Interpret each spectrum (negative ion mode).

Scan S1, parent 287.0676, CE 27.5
287.0679 100 C14H11N2O5- (precursor) / 215.0465 37 C11H7N2O3- (loss of C3H4O2) / 183.0565 17 C11H7N2O- / 173.0364 10 C9H5N2O2- / 127.0767 5 / 243.0778 4 C13H11N2O3- (loss of CO2) / 181.0765 1 / 225.0676 1 / 224.0160 1
Best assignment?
Tentative composition C14H11N2O5-. Estimated probability 0.77.

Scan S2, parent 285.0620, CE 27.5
137.0246 100 C7H5O3- / 93.0346 68 C6H5O-
What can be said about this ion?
Ion formula C12H13O8-; adduct and structure open. Estimated probability 0.99.

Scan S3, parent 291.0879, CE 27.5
119.0503 100 C8H7O- / 163.0403 60 C9H7O3- / 291.0875 8 C15H15O6- (precursor) / 145.0297 6 C9H5O2- / 117.0347 3
What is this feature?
C15H15O6-; most likely C15H16O6 as [M-H]-. No structure assigned. Estimated probability 0.76.
Ranked candidates for C15H16O6 [M-H]-: O=C(C=Cc1ccc(O)cc1)OC1C(O)C=CC(O)C1O (in silico) 6% | O=C(C=Cc1ccc(O)cc1)OC1C=CC(O)C(O)C1O (in silico) 4% | something else 90%

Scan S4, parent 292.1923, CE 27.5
156.1395 100 C9H18NO- (*NC(=O)CCCCCCCC) / 200.1303 5 C10H18NO3- (loss of C7H8)
What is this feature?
Likely Nonivamide, CCCCCCCCC(=O)NCc1ccc(O)c(OC)c1 (C17H27NO3, [M-H]-). Estimated probability 0.73.
Ranked candidates for C17H27NO3 [M-H]-: Nonivamide, CCCCCCCCC(=O)NCc1ccc(O)c(OC)c1 73% | Nordihydrocapsaicin, COc1cc(CNC(=O)CCCCCC(C)C)ccc1O 16% | something else 11%

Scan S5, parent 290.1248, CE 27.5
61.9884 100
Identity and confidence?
Tentative composition C12H20NO7-. Estimated probability 0.57.

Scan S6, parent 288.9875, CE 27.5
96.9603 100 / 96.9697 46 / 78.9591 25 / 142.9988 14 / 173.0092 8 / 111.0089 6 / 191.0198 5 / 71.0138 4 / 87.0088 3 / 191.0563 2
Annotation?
Low-mass fragments fit 142.9988 C5H3O5-, 111.0089 C5H3O3-.

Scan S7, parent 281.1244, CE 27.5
59.0140 100 C2H3O2-
What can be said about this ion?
C11H21O8-; most likely C9H18O6 as [M+CH3COO]-. No structure assigned. Estimated probability 0.76.
Ranked candidates for C9H18O6 [M+CH3COO]-: 2-(hydroxymethyl)-6-propan-2-yloxyoxane-3,4,5-triol, CC(C)OC1OC(CO)C(O)C(O)C1O 11% | 2,5-bis(hydroxymethyl)-2-propan-2-yloxyoxolane-3,4-diol, CC(C)OC1(CO)OC(CO)C(O)C1O 4% | something else 85%

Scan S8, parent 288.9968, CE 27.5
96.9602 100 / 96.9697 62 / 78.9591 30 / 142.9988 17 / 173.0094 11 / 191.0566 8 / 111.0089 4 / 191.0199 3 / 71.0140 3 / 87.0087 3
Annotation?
C6H10O11P-; most likely C6H11O11P as [M-H]-. No structure assigned. Some main peaks are unassigned, so the spectrum may be mixed.

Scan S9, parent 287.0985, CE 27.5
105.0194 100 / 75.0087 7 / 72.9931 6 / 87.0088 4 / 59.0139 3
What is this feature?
Formula candidates: C9H19O10- (89% of fragment height); C10H15N4O6- (100% of fragment height). Under C9H19O10-: fragments: 105.0194 C3H5O4-, 75.0087 C2H3O3-, 72.9931 C2HO3-.

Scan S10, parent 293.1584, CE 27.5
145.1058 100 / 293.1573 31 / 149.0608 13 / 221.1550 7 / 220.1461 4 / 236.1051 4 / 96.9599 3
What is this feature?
Formula candidates: C17H25O2S- (69% of fragment height).

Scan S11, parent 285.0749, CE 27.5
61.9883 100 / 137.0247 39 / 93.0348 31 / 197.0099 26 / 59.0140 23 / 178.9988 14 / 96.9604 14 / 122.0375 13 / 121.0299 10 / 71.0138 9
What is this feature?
Low-mass fragments fit 93.0348 C6H5O-, 71.0138 C3H3O2-, 59.0140 C2H3O2-. Commonly read as 93.0348 (phenolate), though other structures fit.

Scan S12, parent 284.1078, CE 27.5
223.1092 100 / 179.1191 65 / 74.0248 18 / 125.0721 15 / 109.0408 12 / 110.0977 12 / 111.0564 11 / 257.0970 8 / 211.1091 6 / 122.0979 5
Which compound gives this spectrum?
Low-mass fragments fit 125.0721 C6H9N2O-, 122.0979 C8H12N-, 111.0564 C5H7N2O-, 110.0977 C7H12N-, 109.0408 C5H5N2O-, 74.0248 C2H4NO2-. Commonly read as 74.0248 (glycinate), though other structures fit. Formula candidates: C12H18N3O3S- (100% of fragment height).

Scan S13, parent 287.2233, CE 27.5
59.0140 100 C2H3O2- / 287.2230 70 C16H31O4- (precursor)
Which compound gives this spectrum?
C16H31O4-; most likely C16H32O4 as [M-H]-. No structure assigned. Estimated probability 0.88.
Ranked candidates for C16H32O4 [M-H]-: 3,16-dihydroxyhexadecanoate, O=C(O)CC(O)CCCCCCCCCCCCCO 14% | 3,12-dihydroxy palmitic acid, CCCCC(O)CCCCCCCCC(O)CC(=O)O 5% | 3,11-dihydroxyhexadecanoic acid, CCCCCC(O)CCCCCCCC(O)CC(=O)O 3% | something else 78%

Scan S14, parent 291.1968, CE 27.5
291.1970 100 C18H27O3- (precursor) / 121.1023 20 C9H13- / 185.1186 16 C10H17O3- / 125.0975 8 C8H13O- / 197.1189 3 C11H17O3- (loss of C7H10) / 97.0658 2 C6H9O- / 211.1344 2 C12H19O3- (loss of C6H8) / 57.0346 1 C3H5O- / 273.1860 1 C18H25O2- (loss of H2O) / 141.1292 1 C9H17O-
What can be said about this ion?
Probably FA 18:4;O, C18H28O3, as [M-H]-. Estimated probability 0.82.

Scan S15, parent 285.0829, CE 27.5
103.0037 100 C3H3O4- / 75.0087 94 C2H3O3- / 105.0193 21 C3H5O4- / 59.0139 11 C2H3O2- / 84.0457 8 / 181.0731 2
Which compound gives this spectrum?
C9H17O10-; most likely C9H18O10 as [M-H]-. No structure assigned. Estimated probability 0.71.

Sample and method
Species named by the depositors: Prunus persica
Acquired on: Q Exactive
Study: Reference metabolome of Prunus persica, several tissues, redundant spectra removed
